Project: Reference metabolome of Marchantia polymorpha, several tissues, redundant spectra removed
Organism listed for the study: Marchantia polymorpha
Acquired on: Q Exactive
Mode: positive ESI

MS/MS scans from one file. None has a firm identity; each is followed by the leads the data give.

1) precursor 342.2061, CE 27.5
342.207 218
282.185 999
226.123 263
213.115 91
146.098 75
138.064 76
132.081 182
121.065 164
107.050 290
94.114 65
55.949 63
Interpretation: The ion is C21H28NO3+.

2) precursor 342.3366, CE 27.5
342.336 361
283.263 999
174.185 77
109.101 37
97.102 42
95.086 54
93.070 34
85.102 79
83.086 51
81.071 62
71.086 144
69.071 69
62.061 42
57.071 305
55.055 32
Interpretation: [M]+ of C21H44NO2; probably hexadecanoylcholine, CCCCCCCCCCCCCCCC(=O)OCC[N+](C)(C)C or a near isomer. Estimated probability 0.70.
Possible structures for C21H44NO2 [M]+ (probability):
hexadecanoylcholine, CCCCCCCCCCCCCCCC(=O)OCC[N+](C)(C)C 0.70
not listed 0.30
Assigned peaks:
342.336 = C21H44NO2+ precursor
283.263 = C18H35O2+
174.185 = C10H24NO+
97.102 = C7H13+
95.086 = C7H11+
85.102 = C6H13+
83.086 = C6H11+
81.071 = C6H9+
71.086 = C5H11+
69.071 = C5H9+
62.061 = C2H8NO+
57.071 = C4H9+

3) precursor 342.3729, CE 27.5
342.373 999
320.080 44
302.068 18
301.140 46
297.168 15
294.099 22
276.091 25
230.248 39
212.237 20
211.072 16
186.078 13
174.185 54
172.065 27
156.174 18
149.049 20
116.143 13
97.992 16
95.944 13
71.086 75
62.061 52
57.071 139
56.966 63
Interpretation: Ion formula probably C22H48NO+. Estimated probability 0.86.
Assigned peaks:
342.373 = C22H48NO+ precursor
230.248 = C14H32NO+
174.185 = C10H24NO+
156.174 = C10H22N+
116.143 = C7H18N+
71.086 = C5H11+
62.061 = C2H8NO+
57.071 = C4H9+
